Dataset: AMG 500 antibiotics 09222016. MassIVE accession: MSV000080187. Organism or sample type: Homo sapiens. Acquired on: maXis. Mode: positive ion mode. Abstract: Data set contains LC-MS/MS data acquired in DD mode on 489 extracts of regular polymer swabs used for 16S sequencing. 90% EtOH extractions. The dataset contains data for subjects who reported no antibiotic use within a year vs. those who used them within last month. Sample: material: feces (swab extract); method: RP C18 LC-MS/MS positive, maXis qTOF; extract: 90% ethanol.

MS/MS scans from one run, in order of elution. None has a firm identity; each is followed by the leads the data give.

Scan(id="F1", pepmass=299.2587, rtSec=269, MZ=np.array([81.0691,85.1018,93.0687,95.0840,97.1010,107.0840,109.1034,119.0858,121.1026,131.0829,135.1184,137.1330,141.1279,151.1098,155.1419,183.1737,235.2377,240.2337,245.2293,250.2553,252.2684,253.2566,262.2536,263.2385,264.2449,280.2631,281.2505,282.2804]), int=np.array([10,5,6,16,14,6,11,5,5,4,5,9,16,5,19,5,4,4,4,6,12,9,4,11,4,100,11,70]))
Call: Best ion formula, uncertain: C18H35O3+. Much of the strong signal is not assigned to this ion.

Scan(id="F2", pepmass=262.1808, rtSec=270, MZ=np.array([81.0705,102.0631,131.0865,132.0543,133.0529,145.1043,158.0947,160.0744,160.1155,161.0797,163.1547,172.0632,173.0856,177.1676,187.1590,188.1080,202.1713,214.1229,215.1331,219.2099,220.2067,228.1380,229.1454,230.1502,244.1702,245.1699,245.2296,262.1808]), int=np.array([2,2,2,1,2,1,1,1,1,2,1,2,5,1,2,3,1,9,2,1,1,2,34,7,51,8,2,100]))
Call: Best ion formula, uncertain: C16H24NO2+. This scan alone may not settle the call.

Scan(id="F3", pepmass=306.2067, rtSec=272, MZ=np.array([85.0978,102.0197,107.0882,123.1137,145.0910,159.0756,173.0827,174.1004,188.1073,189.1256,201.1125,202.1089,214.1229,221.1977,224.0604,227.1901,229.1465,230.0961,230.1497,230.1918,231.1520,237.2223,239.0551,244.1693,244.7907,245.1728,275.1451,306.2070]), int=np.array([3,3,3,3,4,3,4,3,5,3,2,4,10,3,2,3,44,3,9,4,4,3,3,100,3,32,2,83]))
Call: C18H28NO3+; most likely C18H27NO3 as [M+H]+. No structure assigned. This scan alone may not settle the call.
Peaks: 306.2070: precursor; 244.1693: C16H22NO+ (C2H6O2 lost); 188.1073: C12H14NO+ (C6H14O2 lost)
Chance of each structure for C18H27NO3 [M+H]+: Droxypropine, CCC(=O)C1(c2ccccc2)CCN(CCOCCO)CC1: 0.18; other: 0.82

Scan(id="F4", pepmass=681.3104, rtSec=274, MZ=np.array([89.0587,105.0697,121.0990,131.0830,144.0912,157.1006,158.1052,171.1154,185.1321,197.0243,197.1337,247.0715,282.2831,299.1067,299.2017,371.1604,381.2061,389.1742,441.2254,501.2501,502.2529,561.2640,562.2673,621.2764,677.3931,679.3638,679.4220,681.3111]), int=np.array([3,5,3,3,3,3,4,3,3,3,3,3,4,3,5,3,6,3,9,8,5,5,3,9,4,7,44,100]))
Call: Best ion formula, uncertain: C32H50NaO14+.

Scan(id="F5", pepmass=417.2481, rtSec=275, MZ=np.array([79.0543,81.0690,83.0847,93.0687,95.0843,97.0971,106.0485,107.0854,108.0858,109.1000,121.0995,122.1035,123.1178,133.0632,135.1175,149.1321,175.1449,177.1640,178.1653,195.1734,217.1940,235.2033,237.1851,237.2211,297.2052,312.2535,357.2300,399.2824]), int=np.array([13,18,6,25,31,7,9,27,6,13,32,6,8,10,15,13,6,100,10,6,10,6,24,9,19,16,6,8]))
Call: Best ion formula, uncertain: C21H37O8+. This ion alone may not settle the call.
Peaks: 297.2052: C17H29O4+ (C4H8O4 lost); 237.2211: C16H29O+ (C5H8O7 lost); 217.1940: C16H25+; 195.1734: C13H23O+; 177.1640: C13H21+; 149.1321: C11H17+; 109.1000: C8H13+; 107.0854: C8H11+; 95.0843: C7H11+; 93.0687: C7H9+; 83.0847: C6H11+; 81.0690: C6H9+; 79.0543: C6H7+

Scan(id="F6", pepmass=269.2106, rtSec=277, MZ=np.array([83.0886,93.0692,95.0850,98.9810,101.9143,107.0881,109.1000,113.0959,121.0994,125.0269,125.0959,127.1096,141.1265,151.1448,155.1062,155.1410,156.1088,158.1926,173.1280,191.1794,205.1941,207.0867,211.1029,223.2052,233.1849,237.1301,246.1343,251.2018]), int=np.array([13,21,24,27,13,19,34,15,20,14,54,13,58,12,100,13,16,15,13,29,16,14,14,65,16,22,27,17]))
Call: Best ion formula, uncertain: C16H29O3+.
Peaks: 223.2052: C15H27O+ (CH2O2 lost); 205.1941: C15H25+ (CH2O2 + H2O lost); 191.1794: C14H23+ (C2H6O3 lost); 155.1062: C9H15O2+ (C7H14O lost); 141.1265: C9H17O+ (C7H12O2 lost); 125.0959: C8H13O+ (C8H16O2 lost); 113.0959: C7H13O+ (C9H16O2 lost); 109.1000: C8H13+ (C8H16O3 lost); 95.0850: C7H11+ (C9H18O3 lost); 93.0692: C7H9+ (C9H20O3 lost)

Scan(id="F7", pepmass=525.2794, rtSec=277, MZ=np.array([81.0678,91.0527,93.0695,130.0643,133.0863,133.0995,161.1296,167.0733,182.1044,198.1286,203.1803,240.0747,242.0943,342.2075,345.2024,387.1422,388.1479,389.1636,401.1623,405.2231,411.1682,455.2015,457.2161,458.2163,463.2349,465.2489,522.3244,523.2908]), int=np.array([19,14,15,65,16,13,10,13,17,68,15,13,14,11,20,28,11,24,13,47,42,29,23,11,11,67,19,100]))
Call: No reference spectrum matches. No formula scored well. Losses from the precursor: C5H8 to 457.2161. Small ions: 130.0643 C9H8N+, 93.0695 C7H9+.

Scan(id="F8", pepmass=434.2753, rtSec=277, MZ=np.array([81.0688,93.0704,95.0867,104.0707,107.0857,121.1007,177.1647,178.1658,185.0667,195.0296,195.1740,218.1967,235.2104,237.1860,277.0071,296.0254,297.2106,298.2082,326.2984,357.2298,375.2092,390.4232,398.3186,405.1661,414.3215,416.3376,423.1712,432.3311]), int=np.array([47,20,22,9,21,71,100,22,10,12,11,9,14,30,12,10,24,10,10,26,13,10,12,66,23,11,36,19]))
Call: Best ion formula, uncertain: C21H40NO8+.
